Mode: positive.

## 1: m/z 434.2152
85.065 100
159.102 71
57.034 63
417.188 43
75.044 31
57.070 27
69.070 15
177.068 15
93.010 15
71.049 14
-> Mass differences fit NH3 to 417.188. Small ions: 159.102 C8H15O3+, 85.065 C5H9O+, 75.044 C3H7O2+, 71.049 C4H7O+, 69.070 C5H9+, 57.070 C4H9+, 57.034 C3H5O+. Candidate ion formulas, none certain: C21H33NNaO7+ (score 0.13, explains 82%). tR 4.4 min.

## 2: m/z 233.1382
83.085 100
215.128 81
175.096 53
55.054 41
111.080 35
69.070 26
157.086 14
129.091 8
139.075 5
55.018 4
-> [M+H]+ of C11H20O5; a weak lead is 8-(3-hydroxypropoxy)-8-oxooctanoic acid, O=C(O)CCCCCCC(=O)OCCCO or something close to it. tR 4.6 min.
Candidates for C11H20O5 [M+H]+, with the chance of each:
  8-(3-hydroxypropoxy)-8-oxooctanoic acid, O=C(O)CCCCCCC(=O)OCCCO, p=0.38
  CC(O)COC(=O)CCCCCCC(=O)O (in silico), p=0.04
  none of these, p=0.58
Peak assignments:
  m/z 55.018 C3H3O+
  m/z 55.054 C4H7+
  m/z 69.070 C5H9+
  m/z 83.085 C6H11+
  m/z 111.080 C7H11O+
  m/z 129.091 C7H13O2+
  m/z 139.075 C8H11O2+
  m/z 157.086 C8H13O3+
  m/z 175.096 C8H15O4+
  m/z 215.128 C11H19O4+

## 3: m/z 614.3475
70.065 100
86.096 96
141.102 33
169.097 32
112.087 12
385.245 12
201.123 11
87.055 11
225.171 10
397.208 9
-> Small ions: 169.097 C8H13N2O2+, 141.102 C7H13N2O+, 112.087 C5H10N3+, 87.055 C3H7N2O+, 86.096 C5H12N+, 70.065 C4H8N+. tR 4.6 min.

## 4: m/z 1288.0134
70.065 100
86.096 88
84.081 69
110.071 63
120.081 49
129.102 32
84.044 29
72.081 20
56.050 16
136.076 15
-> Small ions: 136.076 C8H10NO+, 129.102 C6H13N2O+, 120.081 C8H10N+, 110.071 C5H8N3+, 86.096 C5H12N+, 84.081 C5H10N+, 84.044 C4H6NO+, 72.081 C4H10N+, 70.065 C4H8N+, 56.050 C3H6N+. tR 4.7 min.

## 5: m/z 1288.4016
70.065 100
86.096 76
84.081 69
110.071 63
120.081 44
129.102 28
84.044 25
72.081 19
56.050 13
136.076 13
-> Small ions: 136.076 C8H10NO+, 129.102 C6H13N2O+, 120.081 C8H10N+, 110.071 C5H8N3+, 86.096 C5H12N+, 84.081 C5H10N+, 84.044 C4H6NO+, 72.081 C4H10N+, 70.065 C4H8N+, 56.050 C3H6N+. tR 4.7 min.

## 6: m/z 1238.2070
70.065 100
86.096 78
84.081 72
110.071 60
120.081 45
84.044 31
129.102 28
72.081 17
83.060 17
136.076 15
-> Small ions: 136.076 C8H10NO+, 129.102 C6H13N2O+, 120.081 C8H10N+, 110.071 C5H8N3+, 86.096 C5H12N+, 84.081 C5H10N+, 84.044 C4H6NO+, 83.060 C4H7N2+, 72.081 C4H10N+, 70.065 C4H8N+. tR 4.7 min.

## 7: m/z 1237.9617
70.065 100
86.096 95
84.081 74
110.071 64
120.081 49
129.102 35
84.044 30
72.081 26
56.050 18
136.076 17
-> Small ions: 136.076 C8H10NO+, 129.102 C6H13N2O+, 120.081 C8H10N+, 110.071 C5H8N3+, 86.096 C5H12N+, 84.081 C5H10N+, 84.044 C4H6NO+, 72.081 C4H10N+, 70.065 C4H8N+, 56.050 C3H6N+. tR 4.7 min.

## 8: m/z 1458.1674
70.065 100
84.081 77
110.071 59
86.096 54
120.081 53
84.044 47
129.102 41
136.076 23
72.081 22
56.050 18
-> Small ions: 136.076 C8H10NO+, 129.102 C6H13N2O+, 120.081 C8H10N+, 110.071 C5H8N3+, 86.096 C5H12N+, 84.081 C5H10N+, 84.044 C4H6NO+, 72.081 C4H10N+, 70.065 C4H8N+, 56.050 C3H6N+. tR 4.7 min.

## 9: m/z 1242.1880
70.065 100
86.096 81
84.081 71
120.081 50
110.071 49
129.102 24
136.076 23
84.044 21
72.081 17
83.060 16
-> Small ions: 136.076 C8H10NO+, 129.102 C6H13N2O+, 120.081 C8H10N+, 110.071 C5H8N3+, 86.096 C5H12N+, 84.081 C5H10N+, 84.044 C4H6NO+, 83.060 C4H7N2+, 72.081 C4H10N+, 70.065 C4H8N+. tR 4.7 min.

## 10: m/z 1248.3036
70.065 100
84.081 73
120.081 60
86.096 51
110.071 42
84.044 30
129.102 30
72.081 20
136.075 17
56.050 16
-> Small ions: 136.075 C8H10NO+, 129.102 C6H13N2O+, 120.081 C8H10N+, 110.071 C5H8N3+, 86.096 C5H12N+, 84.081 C5H10N+, 84.044 C4H6NO+, 72.081 C4H10N+, 70.065 C4H8N+, 56.050 C3H6N+. tR 4.7 min.

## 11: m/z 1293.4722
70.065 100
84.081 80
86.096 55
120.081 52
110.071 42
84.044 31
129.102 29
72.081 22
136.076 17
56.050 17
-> Small ions: 136.076 C8H10NO+, 129.102 C6H13N2O+, 120.081 C8H10N+, 110.071 C5H8N3+, 86.096 C5H12N+, 84.081 C5H10N+, 84.044 C4H6NO+, 72.081 C4H10N+, 70.065 C4H8N+, 56.050 C3H6N+. tR 4.7 min.

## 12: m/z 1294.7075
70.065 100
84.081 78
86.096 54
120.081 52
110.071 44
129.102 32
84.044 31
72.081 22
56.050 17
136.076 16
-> Small ions: 136.076 C8H10NO+, 129.102 C6H13N2O+, 120.081 C8H10N+, 110.071 C5H8N3+, 86.096 C5H12N+, 84.081 C5H10N+, 84.044 C4H6NO+, 72.081 C4H10N+, 70.065 C4H8N+, 56.050 C3H6N+. tR 4.7 min.

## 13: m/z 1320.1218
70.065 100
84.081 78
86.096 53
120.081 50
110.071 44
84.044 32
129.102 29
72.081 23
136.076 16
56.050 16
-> Small ions: 136.076 C8H10NO+, 129.102 C6H13N2O+, 120.081 C8H10N+, 110.071 C5H8N3+, 86.096 C5H12N+, 84.081 C5H10N+, 84.044 C4H6NO+, 72.081 C4H10N+, 70.065 C4H8N+, 56.050 C3H6N+. tR 4.7 min.

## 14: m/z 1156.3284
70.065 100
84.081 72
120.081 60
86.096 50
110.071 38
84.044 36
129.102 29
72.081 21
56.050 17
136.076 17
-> Small ions: 136.076 C8H10NO+, 129.102 C6H13N2O+, 120.081 C8H10N+, 110.071 C5H8N3+, 86.096 C5H12N+, 84.081 C5H10N+, 84.044 C4H6NO+, 72.081 C4H10N+, 70.065 C4H8N+, 56.050 C3H6N+. tR 4.7 min.

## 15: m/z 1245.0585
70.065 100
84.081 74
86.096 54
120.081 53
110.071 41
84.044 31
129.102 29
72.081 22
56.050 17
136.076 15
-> Small ions: 136.076 C8H10NO+, 129.102 C6H13N2O+, 120.081 C8H10N+, 110.071 C5H8N3+, 86.096 C5H12N+, 84.081 C5H10N+, 84.044 C4H6NO+, 72.081 C4H10N+, 70.065 C4H8N+, 56.050 C3H6N+. tR 4.7 min.

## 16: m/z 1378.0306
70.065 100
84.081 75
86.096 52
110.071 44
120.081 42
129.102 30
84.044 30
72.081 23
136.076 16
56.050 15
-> Small ions: 136.076 C8H10NO+, 129.102 C6H13N2O+, 120.081 C8H10N+, 110.071 C5H8N3+, 86.096 C5H12N+, 84.081 C5H10N+, 84.044 C4H6NO+, 72.081 C4H10N+, 70.065 C4H8N+, 56.050 C3H6N+. tR 4.7 min.

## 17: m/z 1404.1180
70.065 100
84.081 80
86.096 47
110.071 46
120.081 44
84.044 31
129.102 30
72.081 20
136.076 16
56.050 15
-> Small ions: 136.076 C8H10NO+, 129.102 C6H13N2O+, 120.081 C8H10N+, 110.071 C5H8N3+, 86.096 C5H12N+, 84.081 C5H10N+, 84.044 C4H6NO+, 72.081 C4H10N+, 70.065 C4H8N+, 56.050 C3H6N+. tR 4.7 min.

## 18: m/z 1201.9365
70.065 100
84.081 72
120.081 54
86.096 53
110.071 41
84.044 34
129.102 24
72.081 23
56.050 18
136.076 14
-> Small ions: 136.076 C8H10NO+, 129.102 C6H13N2O+, 120.081 C8H10N+, 110.071 C5H8N3+, 86.096 C5H12N+, 84.081 C5H10N+, 84.044 C4H6NO+, 72.081 C4H10N+, 70.065 C4H8N+, 56.050 C3H6N+. tR 4.7 min.

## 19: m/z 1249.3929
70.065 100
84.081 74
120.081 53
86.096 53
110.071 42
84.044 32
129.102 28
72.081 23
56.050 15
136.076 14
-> Small ions: 136.076 C8H10NO+, 129.102 C6H13N2O+, 120.081 C8H10N+, 110.071 C5H8N3+, 86.096 C5H12N+, 84.081 C5H10N+, 84.044 C4H6NO+, 72.081 C4H10N+, 70.065 C4H8N+, 56.050 C3H6N+. tR 4.7 min.

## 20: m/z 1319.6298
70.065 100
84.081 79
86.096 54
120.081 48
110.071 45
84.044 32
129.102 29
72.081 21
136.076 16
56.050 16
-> Small ions: 136.076 C8H10NO+, 129.102 C6H13N2O+, 120.081 C8H10N+, 110.071 C5H8N3+, 86.096 C5H12N+, 84.081 C5H10N+, 84.044 C4H6NO+, 72.081 C4H10N+, 70.065 C4H8N+, 56.050 C3H6N+. tR 4.8 min.

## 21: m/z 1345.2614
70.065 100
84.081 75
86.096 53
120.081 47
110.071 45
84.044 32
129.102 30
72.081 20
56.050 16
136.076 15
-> Small ions: 136.076 C8H10NO+, 129.102 C6H13N2O+, 120.081 C8H10N+, 110.071 C5H8N3+, 86.096 C5H12N+, 84.081 C5H10N+, 84.044 C4H6NO+, 72.081 C4H10N+, 70.065 C4H8N+, 56.050 C3H6N+. tR 4.8 min.

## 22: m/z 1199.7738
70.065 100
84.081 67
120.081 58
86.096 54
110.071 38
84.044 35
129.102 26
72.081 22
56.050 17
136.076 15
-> Tentative composition C60H103N12O13+. tR 4.8 min.
Peak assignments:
  m/z 56.050 C3H6N+
  m/z 70.065 C4H8N+
  m/z 72.081 C4H10N+
  m/z 84.044 C4H6NO+
  m/z 84.081 C5H10N+
  m/z 86.096 C5H12N+
  m/z 110.071 C5H8N3+
  m/z 120.081 C8H10N+
  m/z 129.102 C6H13N2O+
  m/z 136.076 C8H10NO+

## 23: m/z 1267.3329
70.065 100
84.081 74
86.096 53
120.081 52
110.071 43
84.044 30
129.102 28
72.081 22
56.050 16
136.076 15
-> Small ions: 136.076 C8H10NO+, 129.102 C6H13N2O+, 120.081 C8H10N+, 110.071 C5H8N3+, 86.096 C5H12N+, 84.081 C5H10N+, 84.044 C4H6NO+, 72.081 C4H10N+, 70.065 C4H8N+, 56.050 C3H6N+. tR 4.8 min.

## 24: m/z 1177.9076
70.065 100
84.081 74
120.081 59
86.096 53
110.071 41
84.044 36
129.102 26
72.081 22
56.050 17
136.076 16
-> Small ions: 136.076 C8H10NO+, 129.102 C6H13N2O+, 120.081 C8H10N+, 110.071 C5H8N3+, 86.096 C5H12N+, 84.081 C5H10N+, 84.044 C4H6NO+, 72.081 C4H10N+, 70.065 C4H8N+, 56.050 C3H6N+. tR 4.8 min.

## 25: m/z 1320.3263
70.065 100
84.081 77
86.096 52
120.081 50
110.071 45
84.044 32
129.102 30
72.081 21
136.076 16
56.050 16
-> Small ions: 136.076 C8H10NO+, 129.102 C6H13N2O+, 120.081 C8H10N+, 110.071 C5H8N3+, 86.096 C5H12N+, 84.081 C5H10N+, 84.044 C4H6NO+, 72.081 C4H10N+, 70.065 C4H8N+, 56.050 C3H6N+. tR 4.8 min.

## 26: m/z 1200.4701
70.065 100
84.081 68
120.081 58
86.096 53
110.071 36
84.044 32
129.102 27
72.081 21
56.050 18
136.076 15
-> Small ions: 136.076 C8H10NO+, 129.102 C6H13N2O+, 120.081 C8H10N+, 110.071 C5H8N3+, 86.096 C5H12N+, 84.081 C5H10N+, 84.044 C4H6NO+, 72.081 C4H10N+, 70.065 C4H8N+, 56.050 C3H6N+. tR 4.8 min.

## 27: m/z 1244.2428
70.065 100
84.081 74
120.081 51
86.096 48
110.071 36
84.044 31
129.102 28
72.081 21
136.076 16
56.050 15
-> Small ions: 136.076 C8H10NO+, 129.102 C6H13N2O+, 120.081 C8H10N+, 110.071 C5H8N3+, 86.096 C5H12N+, 84.081 C5H10N+, 84.044 C4H6NO+, 72.081 C4H10N+, 70.065 C4H8N+, 56.050 C3H6N+. tR 4.8 min.

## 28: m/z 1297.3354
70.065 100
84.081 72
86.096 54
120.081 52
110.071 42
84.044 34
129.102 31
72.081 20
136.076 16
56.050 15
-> Small ions: 136.076 C8H10NO+, 129.102 C6H13N2O+, 120.081 C8H10N+, 110.071 C5H8N3+, 86.096 C5H12N+, 84.081 C5H10N+, 84.044 C4H6NO+, 72.081 C4H10N+, 70.065 C4H8N+, 56.050 C3H6N+. tR 4.8 min.

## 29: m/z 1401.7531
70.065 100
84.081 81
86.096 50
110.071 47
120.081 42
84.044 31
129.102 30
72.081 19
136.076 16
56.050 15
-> Small ions: 136.076 C8H10NO+, 129.102 C6H13N2O+, 120.081 C8H10N+, 110.071 C5H8N3+, 86.096 C5H12N+, 84.081 C5H10N+, 84.044 C4H6NO+, 72.081 C4H10N+, 70.065 C4H8N+, 56.050 C3H6N+. tR 4.8 min.

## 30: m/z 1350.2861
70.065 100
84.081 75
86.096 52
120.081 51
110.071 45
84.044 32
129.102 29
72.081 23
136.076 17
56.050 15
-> Small ions: 136.076 C8H10NO+, 129.102 C6H13N2O+, 120.081 C8H10N+, 110.071 C5H8N3+, 86.096 C5H12N+, 84.081 C5H10N+, 84.044 C4H6NO+, 72.081 C4H10N+, 70.065 C4H8N+, 56.050 C3H6N+. tR 4.8 min.

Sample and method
Organism: Mus musculus
Mass spectrometer: Q Exactive
Run details: material: blood serum; extract: 70% methanol; genotype: Baat knockout
Study: BAAT knockout mouse metabolome
MassIVE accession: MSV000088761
